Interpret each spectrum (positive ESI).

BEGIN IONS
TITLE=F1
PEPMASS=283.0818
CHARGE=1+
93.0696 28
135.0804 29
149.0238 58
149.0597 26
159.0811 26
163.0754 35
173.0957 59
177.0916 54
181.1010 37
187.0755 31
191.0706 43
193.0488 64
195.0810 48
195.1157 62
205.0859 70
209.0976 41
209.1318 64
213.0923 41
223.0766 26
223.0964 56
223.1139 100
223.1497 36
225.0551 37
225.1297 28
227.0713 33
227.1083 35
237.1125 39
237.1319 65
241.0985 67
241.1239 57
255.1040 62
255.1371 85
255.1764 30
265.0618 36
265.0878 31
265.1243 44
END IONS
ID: Ion formula C13H15O7+; adduct and structure open. A better scan would help confirm this. Eluted at 9.1 min.

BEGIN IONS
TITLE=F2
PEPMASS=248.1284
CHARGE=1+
83.0854 16 C6H11+ (loss of C8H7NO3)
100.1120 10 C6H14N+ (loss of C8H4O3)
148.0395 100 C8H6NO2+ (loss of C6H12O)
149.0234 76 C8H5O3+ (loss of C6H13N)
230.1176 13 C14H16NO2+ (loss of H2O)
248.1279 4 precursor
END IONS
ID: Likely 2-(cyclohexylcarbamoyl)benzoic acid, O=C(O)c1ccccc1C(=O)NC1CCCCC1 (C14H17NO3, [M+H]+). Eluted at 9.3 min.
Possible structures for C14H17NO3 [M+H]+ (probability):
2-(cyclohexylcarbamoyl)benzoic acid, O=C(O)c1ccccc1C(=O)NC1CCCCC1: 0.76
something else: 0.24

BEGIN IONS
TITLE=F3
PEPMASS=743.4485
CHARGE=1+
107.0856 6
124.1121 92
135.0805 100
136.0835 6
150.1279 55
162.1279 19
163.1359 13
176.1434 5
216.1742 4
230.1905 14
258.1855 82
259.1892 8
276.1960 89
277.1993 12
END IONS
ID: Fragments with one fitting formula: 162.1279 C11H16N+, 150.1279 C10H16N+, 135.0805 C9H11O+, 124.1121 C8H14N+, 107.0856 C8H11+. Formula candidates: C41H63N2O10+ (score 0.20, explains 85%). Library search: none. Eluted at 9.3 min.

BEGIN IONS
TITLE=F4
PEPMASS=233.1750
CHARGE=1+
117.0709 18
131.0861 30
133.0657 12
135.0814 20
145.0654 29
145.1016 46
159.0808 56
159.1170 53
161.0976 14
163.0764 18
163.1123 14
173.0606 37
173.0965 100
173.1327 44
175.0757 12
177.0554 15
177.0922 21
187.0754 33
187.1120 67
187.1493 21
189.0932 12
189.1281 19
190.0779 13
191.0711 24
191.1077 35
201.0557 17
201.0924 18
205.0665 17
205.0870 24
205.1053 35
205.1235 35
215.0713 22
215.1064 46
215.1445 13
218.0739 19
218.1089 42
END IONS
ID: No formula scored well. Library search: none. Eluted at 9.5 min.

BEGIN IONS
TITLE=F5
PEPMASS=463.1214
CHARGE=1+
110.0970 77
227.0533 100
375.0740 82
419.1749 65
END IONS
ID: Tentative composition C20H24NaO11+. A better scan would help confirm this. Eluted at 9.7 min.

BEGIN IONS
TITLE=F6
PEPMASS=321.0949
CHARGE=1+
145.1013 6 C11H13+ (loss of C3H5NaO7)
157.1009 7 C12H13+ (loss of C2H5NaO7)
159.0806 7 C11H11O+ (loss of C3H7NaO6)
161.0959 6 C11H13O+ (loss of C3H5NaO6)
171.0055 64
173.0962 8 C12H13O+ (loss of C2H5NaO6)
175.1114 6 C12H15O+ (loss of C2H3NaO6)
177.0915 5 C11H13O2+ (loss of C3H5NaO5)
187.1118 11
191.1061 5 C12H15O2+ (loss of C2H3NaO5)
197.0956 5
199.1117 6
201.0910 9 C13H13O2+ (loss of CH5NaO5)
201.1262 7
203.1069 7 C13H15O2+ (loss of CH3NaO5)
213.1275 5
215.1063 11
215.1425 7
219.1020 6 C13H15O3+ (loss of CH3NaO4)
219.1374 5
229.0865 7 C14H13O3+ (loss of H5NaO4)
229.1228 8
233.1156 9 C12H18NaO3+ (loss of C2O4)
243.1006 8
243.1380 7
247.0968 5 C14H15O4+ (loss of H3NaO3)
247.1325 6
257.1185 5
257.1526 8
261.1096 11
275.1309 5
275.1656 7
285.1494 6
303.1256 7
303.1605 8
321.0962 100 precursor
END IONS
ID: Tentative composition C14H18NaO7+. This ion alone may not settle the call. Eluted at 9.8 min.

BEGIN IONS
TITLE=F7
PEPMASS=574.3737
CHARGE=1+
122.0965 100 C8H12N+
194.1198 10
248.1646 9 C15H22NO2+
492.2988 21
514.3664 19 C32H50O5+•
556.3657 57
END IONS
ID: Tentative composition C33H52NO7+. This ion alone may not settle the call. Eluted at 9.9 min.

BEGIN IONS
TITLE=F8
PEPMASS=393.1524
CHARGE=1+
69.0714 2
111.1188 2
119.0178 2
139.0753 2 C8H11O2+
149.0234 4 C8H5O3+
189.0548 2 C11H9O3+
193.0497 9 C10H9O4+
245.1187 1
255.1030 2
255.1387 1 C17H19O2+ (loss of CH7NaO6)
259.1330 1 C16H19O3+ (loss of C2H7NaO5)
269.1175 2 C17H17O3+ (loss of CH9NaO5)
273.1133 1 C16H17O4+ (loss of C2H9NaO4)
277.0685 25 C12H14NaO6+ (loss of C6H12O2)
278.0723 3
315.1228 1 C18H19O5+ (loss of H7NaO3)
333.1337 1 C18H21O6+ (loss of H5NaO2)
393.1523 100 precursor
END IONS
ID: Likely formula C18H26O8 ([M+Na]+, ion C18H26NaO8+). Eluted at 10.2 min.

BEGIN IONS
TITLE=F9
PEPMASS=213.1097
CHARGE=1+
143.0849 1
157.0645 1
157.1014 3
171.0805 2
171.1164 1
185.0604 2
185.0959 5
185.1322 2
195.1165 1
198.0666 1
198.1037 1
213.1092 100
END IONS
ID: Ion formula C9H18NaO4+; adduct and structure open. This ion alone may not settle the call. Eluted at 10.2 min.

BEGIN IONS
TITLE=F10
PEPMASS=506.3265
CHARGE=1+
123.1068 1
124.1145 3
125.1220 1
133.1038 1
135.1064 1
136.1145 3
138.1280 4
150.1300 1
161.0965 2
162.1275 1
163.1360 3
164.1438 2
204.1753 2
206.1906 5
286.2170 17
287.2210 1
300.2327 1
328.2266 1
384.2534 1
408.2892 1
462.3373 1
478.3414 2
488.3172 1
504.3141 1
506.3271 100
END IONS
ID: Formula candidates: C32H44NO4+ (score 0.87, explains 74%). The first would be C32H43NO4 as [M+H]+. If C32H44NO4+: fragment formulas: 488.3172 C32H42NO3+, 462.3373 C31H44NO2+, 408.2892 C27H38NO2+, 384.2534 C24H34NO3+, 328.2266 C21H30NO2+, 300.2327 C20H30NO+, 286.2170 C19H28NO+, 206.1906 C14H24N+, 204.1753 C14H22N+, 164.1438 C11H18N+, 162.1275 C11H16N+, 161.0965 C11H13O+, 138.1280 C9H16N+. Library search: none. Eluted at 10.6 min.

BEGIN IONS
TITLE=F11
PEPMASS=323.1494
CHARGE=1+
69.0698 16 C5H9+
133.0286 11 C8H5O2+ (loss of C9H18O4)
149.0235 100 C8H5O3+ (loss of C9H18O3)
163.0396 4 C9H7O3+ (loss of C8H16O3)
189.0551 12 C11H9O3+ (loss of C6H14O3)
193.0497 94 C10H9O4+ (loss of C7H14O2)
207.0654 8 C11H11O4+ (loss of C6H12O2)
217.0861 95 C13H13O3+ (loss of C4H10O3)
255.0864 43 C12H15O6+ (loss of C5H8)
261.1121 16 C15H17O4+ (loss of C2H6O2)
323.1495 22 precursor
END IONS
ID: Likely formula C17H22O6 ([M+H]+, ion C17H23O6+). Class: Benzene and substituted derivatives. Eluted at 10.9 min.

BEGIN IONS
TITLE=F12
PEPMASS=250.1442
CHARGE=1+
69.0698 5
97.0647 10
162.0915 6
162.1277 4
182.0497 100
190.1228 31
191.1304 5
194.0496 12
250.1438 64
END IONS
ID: Ion formula C14H20NO3+; adduct and structure open. Eluted at 11.0 min.

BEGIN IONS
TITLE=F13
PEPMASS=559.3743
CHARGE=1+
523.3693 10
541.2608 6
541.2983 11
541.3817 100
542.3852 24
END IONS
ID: Tentative composition C32H51N2O6+. A better scan would help confirm this. Eluted at 11.2 min.

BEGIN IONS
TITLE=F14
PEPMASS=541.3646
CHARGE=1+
110.0959 1 C7H12N+
112.1120 1 C7H14N+
124.1122 1 C8H14N+
150.1277 1 C10H16N+
152.1437 1 C10H18N+
159.0801 1 C11H11O+
177.0911 1 C11H13O2+
179.1063 1 C11H15O2+
208.1688 1 C13H22NO+
248.2007 2 C16H26NO+
262.2156 1
289.1554 1 C16H21N2O3+
302.2491 1
319.2738 1 C20H35N2O+
330.2317 1
451.2949 2 C28H39N2O3+ (loss of C4H10O2)
469.3065 2 C28H41N2O4+ (loss of C4H8O)
470.3175 1
471.3220 4 C28H43N2O4+ (loss of C4H6O)
472.3245 1
481.3167 1
495.3325 1
497.3789 1
499.3175 2 C29H43N2O5+ (loss of C3H6)
523.2538 1
523.2887 1
523.3533 19 C32H47N2O4+ (loss of H2O)
524.3569 6
541.3638 100 precursor
END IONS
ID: Likely formula C32H48N2O5 ([M+H]+, ion C32H49N2O5+). Eluted at 11.3 min.

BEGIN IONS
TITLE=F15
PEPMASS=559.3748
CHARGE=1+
523.3655 4
541.3643 55 C32H49N2O5+ (loss of H2O)
559.3746 100 precursor
END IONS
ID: Tentative composition C32H51N2O6+. A better scan would help confirm this. Eluted at 11.4 min.

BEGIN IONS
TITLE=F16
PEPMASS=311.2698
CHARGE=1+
100.1071 12
100.1138 68
166.1592 6 C11H20N+ (loss of C7H15NO2)
212.1647 17 C12H22NO2+ (loss of C6H13N)
293.2591 100 C18H33N2O+ (loss of H2O)
311.2696 85 precursor
END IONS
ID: Tentatively 1,8-diazacycloicosane-9,20-dione, O=C1CCCCCCCCCCC(=O)NCCCCCCN1 (C18H34N2O2, [M+H]+). A better scan would help confirm this. Eluted at 11.4 min.
Possible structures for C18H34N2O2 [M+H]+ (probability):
1,8-diazacycloicosane-9,20-dione, O=C1CCCCCCCCCCC(=O)NCCCCCCN1: 0.51
something else: 0.49

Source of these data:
Source given for the study: environmental samples
Acquired on: Q Exactive
Preparation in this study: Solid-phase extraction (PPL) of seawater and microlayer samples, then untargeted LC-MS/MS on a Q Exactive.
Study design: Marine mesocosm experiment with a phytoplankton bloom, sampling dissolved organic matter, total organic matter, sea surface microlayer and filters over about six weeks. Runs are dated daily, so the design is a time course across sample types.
Extract: solid-phase extraction (PPL)
Material: total organic matter
Setting: seaspray mesocosm
Data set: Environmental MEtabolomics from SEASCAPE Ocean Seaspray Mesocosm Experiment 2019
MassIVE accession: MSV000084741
